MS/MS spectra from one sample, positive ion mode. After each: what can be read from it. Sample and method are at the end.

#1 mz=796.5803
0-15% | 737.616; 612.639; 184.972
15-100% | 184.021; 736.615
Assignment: Tentative composition C45H83NO8P+. Retention 54.6 min.

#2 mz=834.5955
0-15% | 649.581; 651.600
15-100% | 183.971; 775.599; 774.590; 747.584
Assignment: Tentative composition C48H85NO8P+. A better scan would help confirm this. Some main peaks are unassigned, so the spectrum may be mixed. Retention 54.6 min.

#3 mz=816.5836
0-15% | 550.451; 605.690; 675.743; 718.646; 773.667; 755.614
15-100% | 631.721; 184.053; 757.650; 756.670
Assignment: Tentative composition C46H84NNaO7P+. Another ion of the same compound would help confirm this. Some main peaks are unassigned, so the spectrum may be mixed. Retention 54.6 min.

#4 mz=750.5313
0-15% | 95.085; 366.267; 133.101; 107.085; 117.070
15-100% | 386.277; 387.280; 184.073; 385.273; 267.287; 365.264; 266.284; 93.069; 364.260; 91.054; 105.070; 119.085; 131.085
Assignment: By mass alone: 133.101 C10H13+, 131.085 C10H11+, 119.085 C9H11+, 117.070 C9H9+, 107.085 C8H11+, 105.070 C8H9+, 95.085 C7H11+, 93.069 C7H9+, 91.054 C7H7+. Often a marker: 91.054 (benzyl or tropylium); isomers are possible. No confident formula. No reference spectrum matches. Retention 54.7 min.

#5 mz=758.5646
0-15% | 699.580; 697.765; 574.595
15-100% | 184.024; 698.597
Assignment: Tentatively the lipid PC 34:2 (C42H80NO8P, [M+H]+). A better scan would help confirm this. (p = 0.66). Retention 54.8 min.
Assigned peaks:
  184.024 C7H6NO5+

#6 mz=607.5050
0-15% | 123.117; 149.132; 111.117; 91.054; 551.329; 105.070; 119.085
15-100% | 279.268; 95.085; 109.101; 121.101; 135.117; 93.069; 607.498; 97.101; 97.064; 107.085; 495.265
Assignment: Tentative composition C41H67O3+. Retention 54.8 min.
Assigned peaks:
  279.268 C19H35O+
  149.132 C11H17+
  135.117 C10H15+
  123.117 C9H15+
  121.101 C9H13+
  119.085 C9H11+
  111.117 C8H15+
  109.101 C8H13+
  107.085 C8H11+
  105.070 C8H9+
  97.101 C7H13+
  97.064 C6H9O+
  95.085 C7H11+
  93.069 C7H9+
  91.054 C7H7+

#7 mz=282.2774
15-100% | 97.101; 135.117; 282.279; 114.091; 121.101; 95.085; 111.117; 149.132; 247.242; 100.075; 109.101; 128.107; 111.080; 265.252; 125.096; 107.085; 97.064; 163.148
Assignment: Ion C18H36NO+, likely [M+H]+ of C18H35NO; structure open. Likely class: Fatty Acyls. (p = 0.80). Retention 54.8 min.
Assigned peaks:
  282.279 C18H36NO+ precursor
  265.252 C18H33O+
  247.242 C18H31+
  149.132 C11H17+
  135.117 C10H15+
  128.107 C7H14NO+
  125.096 C8H13O+
  121.101 C9H13+
  114.091 C6H12NO+
  111.117 C8H15+
  111.080 C7H11O+
  109.101 C8H13+
  107.085 C8H11+
  100.075 C5H10NO+
  97.101 C7H13+
  97.064 C6H9O+
  95.085 C7H11+

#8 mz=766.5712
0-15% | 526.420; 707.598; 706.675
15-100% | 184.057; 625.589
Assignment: Tentative composition C44H81NO7P+. A better scan would help confirm this. Retention 54.9 min.

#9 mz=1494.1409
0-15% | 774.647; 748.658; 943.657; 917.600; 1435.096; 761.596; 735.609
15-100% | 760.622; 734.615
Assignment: Tentative composition C80H164N2NaO16P2+. Another ion of the same compound would help confirm this. Some main peaks are unassigned, so the spectrum may be mixed. Retention 55.0 min.

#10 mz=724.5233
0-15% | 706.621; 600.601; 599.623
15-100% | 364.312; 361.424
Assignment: Likely the lipid PE 36:3 (C41H76NO8P, [M+H-H2O]+). (p = 0.72). Retention 55.3 min.

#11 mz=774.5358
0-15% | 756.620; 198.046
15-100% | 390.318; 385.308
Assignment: Tentative composition C45H77NO7P+. A better scan would help confirm this. Retention 55.3 min.

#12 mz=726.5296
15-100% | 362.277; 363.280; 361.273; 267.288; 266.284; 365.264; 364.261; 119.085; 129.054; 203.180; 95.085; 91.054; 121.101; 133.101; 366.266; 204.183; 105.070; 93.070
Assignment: Tentative composition C41H75NO7P+. What was isolated is the M+2 isotope of that ion. (p = 0.61). Retention 55.4 min.

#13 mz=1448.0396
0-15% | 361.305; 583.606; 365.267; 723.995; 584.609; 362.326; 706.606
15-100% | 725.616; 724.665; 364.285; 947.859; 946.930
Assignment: Tentative composition C82H149N2O14P2+. Another ion of the same compound would help confirm this. Some main peaks are unassigned, so the spectrum may be mixed. Retention 55.4 min.

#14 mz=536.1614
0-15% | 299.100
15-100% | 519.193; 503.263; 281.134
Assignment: Reads as siloxane background ion. A better scan would help confirm this. (p = 0.93). Retention 55.5 min.

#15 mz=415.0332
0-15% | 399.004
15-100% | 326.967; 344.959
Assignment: Reads as inorganic or metal-containing ion. (p = 0.65). Retention 55.6 min.

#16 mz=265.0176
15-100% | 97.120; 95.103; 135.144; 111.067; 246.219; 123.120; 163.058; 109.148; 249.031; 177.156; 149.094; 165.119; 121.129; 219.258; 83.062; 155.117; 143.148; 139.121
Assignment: Reads as inorganic or metal-containing ion. A better scan would help confirm this. (p = 0.76). Retention 55.6 min.

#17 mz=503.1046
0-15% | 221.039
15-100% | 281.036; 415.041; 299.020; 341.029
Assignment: Reads as siloxane background ion. A better scan would help confirm this. (p = 0.93). Retention 55.7 min.

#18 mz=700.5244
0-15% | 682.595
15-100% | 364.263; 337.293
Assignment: Ion formula C39H75NO7P+; adduct and structure open. Likely class: Glycerophospholipids. A better scan would help confirm this. (p = 0.97). Retention 55.7 min.
Assigned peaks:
  364.263 C25H34NO+

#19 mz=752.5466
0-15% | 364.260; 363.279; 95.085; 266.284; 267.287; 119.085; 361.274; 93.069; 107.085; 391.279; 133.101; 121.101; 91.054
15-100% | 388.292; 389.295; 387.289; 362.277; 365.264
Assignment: By mass alone: 133.101 C10H13+, 121.101 C9H13+, 119.085 C9H11+, 107.085 C8H11+, 95.085 C7H11+, 93.069 C7H9+, 91.054 C7H7+. No confident formula. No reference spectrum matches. Retention 55.7 min.

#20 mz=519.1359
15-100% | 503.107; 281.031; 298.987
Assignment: Reads as siloxane background ion. A better scan would help confirm this. (p = 0.93). Retention 55.7 min.

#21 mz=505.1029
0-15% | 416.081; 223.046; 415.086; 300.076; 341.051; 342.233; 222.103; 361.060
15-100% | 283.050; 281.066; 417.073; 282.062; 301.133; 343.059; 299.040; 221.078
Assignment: Reads as siloxane background ion. A better scan would help confirm this. (p = 0.93). Retention 55.7 min.

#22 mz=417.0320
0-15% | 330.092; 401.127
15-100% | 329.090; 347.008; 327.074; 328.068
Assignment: Reads as inorganic or metal-containing ion. A better scan would help confirm this. (p = 0.78). Retention 55.8 min.

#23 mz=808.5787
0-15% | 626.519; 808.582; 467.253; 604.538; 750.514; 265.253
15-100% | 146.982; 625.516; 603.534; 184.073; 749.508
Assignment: Ion formula C44H84NNaO8P+; adduct and structure open. Likely class: Glycerophospholipids. (p = 0.95). Retention 55.8 min.
Assigned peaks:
  808.582 C44H84NNaO8P+ precursor
  749.508 C41H75NaO8P+
  467.253 C23H41NaO6P+
  265.253 C18H33O+
  146.982 C2H5NaO4P+

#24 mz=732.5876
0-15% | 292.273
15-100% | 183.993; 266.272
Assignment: Tentative composition C41H83NO7P+. A better scan would help confirm this. Retention 55.9 min.

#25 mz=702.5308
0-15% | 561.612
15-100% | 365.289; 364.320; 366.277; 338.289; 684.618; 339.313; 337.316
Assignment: Tentative composition C39H75NO7P+. What was isolated is the M+2 isotope of that ion. Retention 55.9 min.

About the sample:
Organism or sample type: Homo sapiens
Mass spectrometer: LTQ Orbitrap Velos
Sample: method: lipidomics, positive mode; material: Calu-3 2B4 cells; time: 7 hours; treatment: MERS-CoV delta35 mutant infection
Title: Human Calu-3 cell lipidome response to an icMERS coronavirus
